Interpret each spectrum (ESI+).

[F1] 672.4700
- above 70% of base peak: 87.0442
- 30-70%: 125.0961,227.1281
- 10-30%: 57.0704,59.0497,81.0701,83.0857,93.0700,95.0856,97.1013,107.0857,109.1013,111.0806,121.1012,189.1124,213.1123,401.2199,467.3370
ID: Ion formula probably C36H66NO10+. Retention 5.7 min.
Peak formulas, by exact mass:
m/z 57.0704 C4H9+
m/z 59.0497 C3H7O+
m/z 81.0701 C6H9+
m/z 83.0857 C6H11+
m/z 87.0442 C4H7O2+
m/z 93.0700 C7H9+
m/z 95.0856 C7H11+
m/z 97.1013 C7H13+
m/z 107.0857 C8H11+
m/z 109.1013 C8H13+
m/z 111.0806 C7H11O+
m/z 189.1124 C9H17O4+
m/z 213.1123 C11H17O4+
m/z 227.1281 C12H19O4+
m/z 467.3370 C27H47O6+

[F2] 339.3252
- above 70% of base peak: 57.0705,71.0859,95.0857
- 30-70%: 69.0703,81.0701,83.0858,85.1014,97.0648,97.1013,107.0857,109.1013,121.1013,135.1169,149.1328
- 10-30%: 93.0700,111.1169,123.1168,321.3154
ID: Tentatively 8-hydroxydocosanoic acid, CCCCCCCCCCCCCCC(O)CCCCCCC(=O)O or a related isomer (C22H44O3, [M+H-H2O]+). Class: Fatty Acyls. Retention 5.8 min.
Peak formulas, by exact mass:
m/z 57.0705 C4H9+
m/z 69.0703 C5H9+
m/z 71.0859 C5H11+
m/z 81.0701 C6H9+
m/z 83.0858 C6H11+
m/z 85.1014 C6H13+
m/z 93.0700 C7H9+
m/z 95.0857 C7H11+
m/z 97.0648 C6H9O+
m/z 97.1013 C7H13+
m/z 107.0857 C8H11+
m/z 109.1013 C8H13+
m/z 111.1169 C8H15+
m/z 123.1168 C9H15+
m/z 135.1169 C10H15+
m/z 149.1328 C11H17+ loss of C11H26O2
m/z 321.3154 C22H41O+ loss of H2O

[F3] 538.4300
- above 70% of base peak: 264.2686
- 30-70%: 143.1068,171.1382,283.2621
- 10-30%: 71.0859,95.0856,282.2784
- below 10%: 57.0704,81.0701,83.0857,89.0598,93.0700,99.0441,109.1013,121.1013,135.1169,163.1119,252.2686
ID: Ion formula probably C28H60NO8+. This scan alone may not settle the call. Retention 5.8 min.
Peak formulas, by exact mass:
m/z 57.0704 C4H9+
m/z 71.0859 C5H11+
m/z 81.0701 C6H9+
m/z 83.0857 C6H11+
m/z 93.0700 C7H9+
m/z 95.0856 C7H11+
m/z 99.0441 C5H7O2+
m/z 109.1013 C8H13+
m/z 135.1169 C10H15+
m/z 143.1068 C8H15O2+
m/z 163.1119 C11H15O+
m/z 171.1382 C10H19O2+
m/z 252.2686 C17H34N+
m/z 264.2686 C18H34N+
m/z 282.2784 C18H36NO+
m/z 283.2621 C18H35O2+

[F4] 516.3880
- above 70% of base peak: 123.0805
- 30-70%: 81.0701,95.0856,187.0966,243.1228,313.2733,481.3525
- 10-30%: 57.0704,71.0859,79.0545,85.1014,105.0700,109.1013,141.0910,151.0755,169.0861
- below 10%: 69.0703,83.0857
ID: Ion formula probably C28H54NO7+. Retention 5.8 min.
Peak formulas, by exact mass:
m/z 57.0704 C4H9+
m/z 69.0703 C5H9+
m/z 71.0859 C5H11+
m/z 79.0545 C6H7+
m/z 81.0701 C6H9+
m/z 83.0857 C6H11+
m/z 85.1014 C6H13+
m/z 95.0856 C7H11+
m/z 105.0700 C8H9+
m/z 109.1013 C8H13+
m/z 141.0910 C8H13O2+
m/z 151.0755 C9H11O2+
m/z 169.0861 C9H13O3+
m/z 187.0966 C9H15O4+
m/z 243.1228 C12H19O5+
m/z 313.2733 C19H37O3+
m/z 481.3525 C28H49O6+ loss of H2O + NH3

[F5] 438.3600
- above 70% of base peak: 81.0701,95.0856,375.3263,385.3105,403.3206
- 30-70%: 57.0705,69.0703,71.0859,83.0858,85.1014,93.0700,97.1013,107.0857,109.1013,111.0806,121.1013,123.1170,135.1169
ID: Likely formula C26H44O4 ([M+NH4]+, ion C26H48NO4+). This scan alone may not settle the call. Retention 5.8 min.
Peak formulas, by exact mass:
m/z 57.0705 C4H9+
m/z 69.0703 C5H9+
m/z 71.0859 C5H11+
m/z 81.0701 C6H9+
m/z 83.0858 C6H11+
m/z 85.1014 C6H13+
m/z 93.0700 C7H9+
m/z 95.0856 C7H11+
m/z 97.1013 C7H13+
m/z 107.0857 C8H11+
m/z 109.1013 C8H13+
m/z 111.0806 C7H11O+
m/z 123.1170 C9H15+
m/z 135.1169 C10H15+
m/z 375.3263 C25H43O2+ loss of CH5NO2
m/z 385.3105 C26H41O2+ loss of 2 H2O + NH3
m/z 403.3206 C26H43O3+ loss of H2O + NH3

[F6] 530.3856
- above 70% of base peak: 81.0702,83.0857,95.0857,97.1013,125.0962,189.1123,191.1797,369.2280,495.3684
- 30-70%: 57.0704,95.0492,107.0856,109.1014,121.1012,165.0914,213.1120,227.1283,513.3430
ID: Ion formula C32H52NO5+; adduct and structure open. This scan alone may not settle the call. Retention 5.8 min.
Peak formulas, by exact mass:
m/z 57.0704 C4H9+
m/z 81.0702 C6H9+
m/z 83.0857 C6H11+
m/z 95.0492 C6H7O+
m/z 95.0857 C7H11+
m/z 97.1013 C7H13+
m/z 107.0856 C8H11+
m/z 109.1014 C8H13+
m/z 165.0914 C10H13O2+
m/z 189.1123 C9H17O4+
m/z 191.1797 C14H23+
m/z 213.1120 C11H17O4+
m/z 227.1283 C12H19O4+
m/z 369.2280 C23H31NO3+•
m/z 495.3684 C32H49NO3+•

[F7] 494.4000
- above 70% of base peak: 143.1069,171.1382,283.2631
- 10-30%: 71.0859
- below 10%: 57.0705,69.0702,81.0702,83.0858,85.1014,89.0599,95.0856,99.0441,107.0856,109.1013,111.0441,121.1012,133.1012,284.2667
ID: Formula candidates: C33H52NO2+, score 0.74. If C33H52NO2+: peaks explained: 283.2631 C18H35O2+, 171.1382 C10H19O2+, 143.1069 C8H15O2+, 111.0441 C6H7O2+, 109.1013 C8H13+, 107.0856 C8H11+, 99.0441 C5H7O2+, 95.0856 C7H11+, 85.1014 C6H13+, 83.0858 C6H11+, 81.0702 C6H9+, 71.0859 C5H11+, 69.0702 C5H9+, 57.0705 C4H9+. Retention 5.8 min.

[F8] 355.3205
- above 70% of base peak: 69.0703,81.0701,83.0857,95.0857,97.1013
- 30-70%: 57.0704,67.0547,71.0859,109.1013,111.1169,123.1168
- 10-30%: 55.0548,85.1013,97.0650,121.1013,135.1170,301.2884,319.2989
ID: Likely formula C22H42O3 ([M+H]+, ion C22H43O3+). Retention 5.8 min.
Peak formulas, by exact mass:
m/z 55.0548 C4H7+
m/z 57.0704 C4H9+
m/z 67.0547 C5H7+
m/z 69.0703 C5H9+
m/z 71.0859 C5H11+
m/z 81.0701 C6H9+
m/z 83.0857 C6H11+
m/z 85.1013 C6H13+
m/z 95.0857 C7H11+
m/z 97.0650 C6H9O+
m/z 97.1013 C7H13+
m/z 109.1013 C8H13+
m/z 111.1169 C8H15+
m/z 123.1168 C9H15+
m/z 135.1170 C10H15+
m/z 301.2884 C22H37+ loss of 3 H2O
m/z 319.2989 C22H39O+ loss of 2 H2O

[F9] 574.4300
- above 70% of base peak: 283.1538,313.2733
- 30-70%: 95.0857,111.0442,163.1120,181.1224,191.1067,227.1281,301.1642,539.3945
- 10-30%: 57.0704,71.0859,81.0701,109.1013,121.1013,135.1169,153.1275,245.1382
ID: Ion formula probably C31H60NO8+. Retention 5.8 min.
Peak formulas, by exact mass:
m/z 57.0704 C4H9+
m/z 71.0859 C5H11+
m/z 81.0701 C6H9+
m/z 95.0857 C7H11+
m/z 109.1013 C8H13+
m/z 111.0442 C6H7O2+
m/z 135.1169 C10H15+
m/z 153.1275 C10H17O+
m/z 163.1120 C11H15O+
m/z 181.1224 C11H17O2+
m/z 191.1067 C12H15O2+
m/z 227.1281 C12H19O4+
m/z 245.1382 C12H21O5+
m/z 283.1538 C15H23O5+
m/z 301.1642 C15H25O6+
m/z 313.2733 C19H37O3+
m/z 539.3945 C31H55O7+ loss of H2O + NH3

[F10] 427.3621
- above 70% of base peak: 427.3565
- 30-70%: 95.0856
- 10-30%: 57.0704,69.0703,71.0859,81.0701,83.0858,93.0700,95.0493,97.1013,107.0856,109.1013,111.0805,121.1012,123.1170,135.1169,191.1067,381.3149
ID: Formula candidates: C23H47N4O3+, score 0.52. Top candidate: [M+H]+ of C23H46N4O3. If C23H47N4O3+: assigned ions: 191.1067 C12H15O2+, 135.1169 C10H15+, 123.1170 C9H15+, 111.0805 C7H11O+, 109.1013 C8H13+, 107.0856 C8H11+, 97.1013 C7H13+, 95.0856 C7H11+, 95.0493 C6H7O+, 93.0700 C7H9+, 83.0858 C6H11+, 81.0701 C6H9+, 71.0859 C5H11+, 69.0703 C5H9+, 57.0704 C4H9+. Retention 5.8 min.

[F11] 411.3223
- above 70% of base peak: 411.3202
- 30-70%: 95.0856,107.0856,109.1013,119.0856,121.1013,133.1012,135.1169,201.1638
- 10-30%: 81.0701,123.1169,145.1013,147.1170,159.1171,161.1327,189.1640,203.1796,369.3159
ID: Formula candidates: C23H43N2O4+, score 0.77; C26H44NaO2+, score 0.21. Top candidate: [M+H]+ of C23H42N2O4. If C23H43N2O4+: fragment formulas: 203.1796 C15H23+, 201.1638 C15H21+, 189.1640 C14H21+, 161.1327 C12H17+, 159.1171 C12H15+, 147.1170 C11H15+, 145.1013 C11H13+, 135.1169 C10H15+, 123.1169 C9H15+, 119.0856 C9H11+, 109.1013 C8H13+, 107.0856 C8H11+, 95.0856 C7H11+, 81.0701 C6H9+. Retention 5.8 min.

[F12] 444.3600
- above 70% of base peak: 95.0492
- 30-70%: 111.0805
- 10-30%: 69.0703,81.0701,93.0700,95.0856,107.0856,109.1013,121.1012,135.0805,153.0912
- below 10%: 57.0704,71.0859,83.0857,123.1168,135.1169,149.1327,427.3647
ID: Formula candidates: C25H51NO3P+, score 0.10. Fragments with one fitting formula: 149.1327 C11H17+, 135.1169 C10H15+, 123.1168 C9H15+, 109.1013 C8H13+, 107.0856 C8H11+, 95.0856 C7H11+, 93.0700 C7H9+, 83.0857 C6H11+, 81.0701 C6H9+, 71.0859 C5H11+, 69.0703 C5H9+, 57.0704 C4H9+. Retention 5.8 min.

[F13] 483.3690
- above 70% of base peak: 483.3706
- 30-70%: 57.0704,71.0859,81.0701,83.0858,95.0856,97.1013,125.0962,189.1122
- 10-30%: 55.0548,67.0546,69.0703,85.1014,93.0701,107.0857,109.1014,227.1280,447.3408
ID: Ion formula probably C28H51O6+. Possibly formed in the source. Retention 5.8 min.
Peak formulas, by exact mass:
m/z 55.0548 C4H7+
m/z 57.0704 C4H9+
m/z 67.0546 C5H7+
m/z 69.0703 C5H9+
m/z 71.0859 C5H11+
m/z 81.0701 C6H9+
m/z 83.0858 C6H11+
m/z 85.1014 C6H13+
m/z 93.0701 C7H9+
m/z 95.0856 C7H11+
m/z 97.1013 C7H13+
m/z 107.0857 C8H11+
m/z 109.1014 C8H13+
m/z 189.1122 C9H17O4+
m/z 227.1280 C12H19O4+
m/z 483.3706 C28H51O6+ precursor

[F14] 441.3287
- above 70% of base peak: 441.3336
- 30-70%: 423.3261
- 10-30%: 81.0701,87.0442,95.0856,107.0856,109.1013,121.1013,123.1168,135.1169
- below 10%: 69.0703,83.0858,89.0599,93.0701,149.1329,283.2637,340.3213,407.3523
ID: Fragments with one fitting formula: 149.1329 C11H17+, 135.1169 C10H15+, 123.1168 C9H15+, 109.1013 C8H13+, 107.0856 C8H11+, 95.0856 C7H11+, 93.0701 C7H9+, 89.0599 C4H9O2+, 87.0442 C4H7O2+, 83.0858 C6H11+, 81.0701 C6H9+, 69.0703 C5H9+. Possible markers: 89.0599 (polyethylene glycol unit). Retention 5.8 min.

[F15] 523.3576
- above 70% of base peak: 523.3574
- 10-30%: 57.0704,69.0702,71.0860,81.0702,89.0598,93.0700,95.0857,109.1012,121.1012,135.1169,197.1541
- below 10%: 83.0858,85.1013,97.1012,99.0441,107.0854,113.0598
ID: Ion formula probably C28H52NaO7+. This scan alone may not settle the call. Retention 5.8 min.
Peak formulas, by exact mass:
m/z 57.0704 C4H9+
m/z 69.0702 C5H9+
m/z 71.0860 C5H11+
m/z 81.0702 C6H9+
m/z 83.0858 C6H11+
m/z 85.1013 C6H13+
m/z 93.0700 C7H9+
m/z 95.0857 C7H11+
m/z 97.1012 C7H13+
m/z 99.0441 C5H7O2+
m/z 107.0854 C8H11+
m/z 109.1012 C8H13+
m/z 113.0598 C6H9O2+
m/z 135.1169 C10H15+
m/z 197.1541 C12H21O2+
m/z 523.3574 C28H52NaO7+ precursor

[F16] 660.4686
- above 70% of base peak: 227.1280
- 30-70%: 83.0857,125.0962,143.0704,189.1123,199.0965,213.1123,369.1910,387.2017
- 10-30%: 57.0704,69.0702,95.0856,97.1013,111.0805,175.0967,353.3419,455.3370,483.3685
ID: Ion formula probably C35H66NO10+. Retention 5.8 min.
Peak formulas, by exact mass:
m/z 57.0704 C4H9+
m/z 69.0702 C5H9+
m/z 83.0857 C6H11+
m/z 95.0856 C7H11+
m/z 97.1013 C7H13+
m/z 111.0805 C7H11O+
m/z 143.0704 C7H11O3+
m/z 175.0967 C8H15O4+
m/z 189.1123 C9H17O4+
m/z 199.0965 C10H15O4+
m/z 213.1123 C11H17O4+
m/z 227.1280 C12H19O4+
m/z 353.3419 C23H45O2+
m/z 387.2017 C19H31O8+
m/z 455.3370 C26H47O6+
m/z 483.3685 C28H51O6+ loss of C7H15NO4

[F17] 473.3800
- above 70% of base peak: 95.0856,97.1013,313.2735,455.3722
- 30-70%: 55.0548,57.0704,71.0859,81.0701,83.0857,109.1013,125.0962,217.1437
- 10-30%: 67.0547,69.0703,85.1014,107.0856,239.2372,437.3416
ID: Fragments with one fitting formula: 109.1013 C8H13+, 107.0856 C8H11+, 97.1013 C7H13+, 95.0856 C7H11+, 85.1014 C6H13+, 83.0857 C6H11+, 81.0701 C6H9+, 71.0859 C5H11+, 69.0703 C5H9+, 67.0547 C5H7+, 57.0704 C4H9+, 55.0548 C4H7+. Retention 5.8 min.

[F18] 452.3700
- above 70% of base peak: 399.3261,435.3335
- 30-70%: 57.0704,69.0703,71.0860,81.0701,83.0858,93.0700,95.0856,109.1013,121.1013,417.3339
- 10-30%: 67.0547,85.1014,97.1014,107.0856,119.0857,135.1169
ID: Losses from the precursor: H2O + NH3 to 417.3339. Fragments with one fitting formula: 135.1169 C10H15+, 119.0857 C9H11+, 109.1013 C8H13+, 107.0856 C8H11+, 97.1014 C7H13+, 95.0856 C7H11+, 93.0700 C7H9+, 85.1014 C6H13+, 83.0858 C6H11+, 81.0701 C6H9+, 71.0860 C5H11+, 69.0703 C5H9+, 67.0547 C5H7+, 57.0704 C4H9+. Retention 5.8 min.

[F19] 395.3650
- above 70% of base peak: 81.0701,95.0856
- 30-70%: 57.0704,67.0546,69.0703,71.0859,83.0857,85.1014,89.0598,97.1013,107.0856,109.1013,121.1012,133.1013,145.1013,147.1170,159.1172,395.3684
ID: Likely formula C29H50O2 ([M+H-2H2O]+, ion C29H47+). Class: Steroids and steroid derivatives. Retention 5.8 min.
Peak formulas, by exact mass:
m/z 57.0704 C4H9+
m/z 67.0546 C5H7+
m/z 69.0703 C5H9+
m/z 71.0859 C5H11+
m/z 81.0701 C6H9+
m/z 83.0857 C6H11+
m/z 85.1014 C6H13+
m/z 95.0856 C7H11+
m/z 97.1013 C7H13+
m/z 107.0856 C8H11+
m/z 109.1013 C8H13+
m/z 145.1013 C11H13+
m/z 147.1170 C11H15+
m/z 159.1172 C12H15+
m/z 395.3684 C29H47+ precursor

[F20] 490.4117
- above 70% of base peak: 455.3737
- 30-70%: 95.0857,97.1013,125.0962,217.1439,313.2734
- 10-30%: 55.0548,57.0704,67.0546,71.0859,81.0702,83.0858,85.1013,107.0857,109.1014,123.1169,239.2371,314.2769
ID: Ion formula probably C27H56NO6+. Retention 5.8 min.
Peak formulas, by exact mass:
m/z 55.0548 C4H7+
m/z 57.0704 C4H9+
m/z 67.0546 C5H7+
m/z 71.0859 C5H11+
m/z 81.0702 C6H9+
m/z 83.0858 C6H11+
m/z 85.1013 C6H13+
m/z 95.0857 C7H11+
m/z 97.1013 C7H13+
m/z 107.0857 C8H11+
m/z 109.1014 C8H13+
m/z 123.1169 C9H15+
m/z 217.1439 C11H21O4+
m/z 239.2371 C16H31O+
m/z 313.2734 C19H37O3+ loss of C8H19NO3
m/z 455.3737 C27H51O5+ loss of H2O + NH3

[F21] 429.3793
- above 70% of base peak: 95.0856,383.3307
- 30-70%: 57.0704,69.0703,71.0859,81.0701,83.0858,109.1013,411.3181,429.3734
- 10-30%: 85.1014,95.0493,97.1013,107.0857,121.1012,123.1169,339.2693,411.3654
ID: Fragments with one fitting formula: 123.1169 C9H15+, 109.1013 C8H13+, 107.0857 C8H11+, 97.1013 C7H13+, 95.0856 C7H11+, 85.1014 C6H13+, 83.0858 C6H11+, 81.0701 C6H9+, 71.0859 C5H11+, 69.0703 C5H9+, 57.0704 C4H9+. Retention 5.8 min.

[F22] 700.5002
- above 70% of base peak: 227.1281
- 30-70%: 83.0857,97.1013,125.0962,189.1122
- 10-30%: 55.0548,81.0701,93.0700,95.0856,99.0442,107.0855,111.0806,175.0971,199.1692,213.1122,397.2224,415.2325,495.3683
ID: Ion formula probably C38H70NO10+. Retention 5.8 min.
Peak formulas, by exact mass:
m/z 55.0548 C4H7+
m/z 81.0701 C6H9+
m/z 83.0857 C6H11+
m/z 93.0700 C7H9+
m/z 95.0856 C7H11+
m/z 97.1013 C7H13+
m/z 99.0442 C5H7O2+
m/z 107.0855 C8H11+
m/z 111.0806 C7H11O+
m/z 175.0971 C8H15O4+
m/z 189.1122 C9H17O4+
m/z 199.1692 C12H23O2+
m/z 213.1122 C11H17O4+
m/z 227.1281 C12H19O4+
m/z 397.2224 C21H33O7+
m/z 415.2325 C21H35O8+
m/z 495.3683 C29H51O6+

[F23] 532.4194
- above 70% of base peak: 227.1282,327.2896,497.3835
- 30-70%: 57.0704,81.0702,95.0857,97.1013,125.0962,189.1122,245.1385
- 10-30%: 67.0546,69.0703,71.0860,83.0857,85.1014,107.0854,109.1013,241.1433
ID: Ion formula probably C29H58NO7+. Retention 5.9 min.
Peak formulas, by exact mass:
m/z 57.0704 C4H9+
m/z 67.0546 C5H7+
m/z 69.0703 C5H9+
m/z 71.0860 C5H11+
m/z 81.0702 C6H9+
m/z 83.0857 C6H11+
m/z 85.1014 C6H13+
m/z 95.0857 C7H11+
m/z 97.1013 C7H13+
m/z 107.0854 C8H11+
m/z 109.1013 C8H13+
m/z 189.1122 C9H17O4+
m/z 227.1282 C12H19O4+
m/z 241.1433 C13H21O4+
m/z 245.1385 C12H21O5+
m/z 327.2896 C20H39O3+
m/z 497.3835 C29H53O6+ loss of H2O + NH3

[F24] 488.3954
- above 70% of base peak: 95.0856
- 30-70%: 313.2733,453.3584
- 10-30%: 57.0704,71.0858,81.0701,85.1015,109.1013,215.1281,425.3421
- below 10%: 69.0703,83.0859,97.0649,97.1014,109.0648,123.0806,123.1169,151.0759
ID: Ion formula probably C27H54NO6+. Retention 5.9 min.
Peak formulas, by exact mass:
m/z 57.0704 C4H9+
m/z 69.0703 C5H9+
m/z 71.0858 C5H11+
m/z 81.0701 C6H9+
m/z 83.0859 C6H11+
m/z 85.1015 C6H13+
m/z 95.0856 C7H11+
m/z 97.0649 C6H9O+
m/z 97.1014 C7H13+
m/z 109.0648 C7H9O+
m/z 109.1013 C8H13+
m/z 123.1169 C9H15+
m/z 151.0759 C9H11O2+
m/z 215.1281 C11H19O4+
m/z 313.2733 C19H37O3+ loss of C8H17NO3
m/z 453.3584 C27H49O5+ loss of H2O + NH3

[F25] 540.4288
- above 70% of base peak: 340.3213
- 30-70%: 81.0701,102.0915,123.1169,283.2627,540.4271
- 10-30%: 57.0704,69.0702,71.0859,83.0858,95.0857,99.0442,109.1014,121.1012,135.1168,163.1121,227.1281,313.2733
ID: Likely formula C31H57NO6 ([M+H]+, ion C31H58NO6+). This scan alone may not settle the call. Retention 5.9 min.
Structure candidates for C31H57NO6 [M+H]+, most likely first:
CCCCCCCCCCCCCCCC(=O)OCCN1C(C)(C)CC(OC(=O)CCC(=O)O)CC1(C)C (in silico), p=0.16
something else, p=0.84
Peak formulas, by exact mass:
m/z 57.0704 C4H9+
m/z 69.0702 C5H9+
m/z 71.0859 C5H11+
m/z 81.0701 C6H9+
m/z 83.0858 C6H11+
m/z 95.0857 C7H11+
m/z 99.0442 C5H7O2+
m/z 102.0915 C5H12NO+
m/z 109.1014 C8H13+
m/z 123.1169 C9H15+
m/z 135.1168 C10H15+
m/z 163.1121 C11H15O+
m/z 227.1281 C12H19O4+
m/z 283.2627 C18H35O2+
m/z 313.2733 C19H37O3+
m/z 340.3213 C21H42NO2+
m/z 540.4271 C31H58NO6+ precursor

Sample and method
Species: Homo sapiens
Mass spectrometer: Q Exactive
Clinical group: healthy
Material: nasal cavity
Extract: ethanol-water (9:1)
Method: C18 positive ESI, Q Exactive
Title: Amerindians UrbanizationGradient
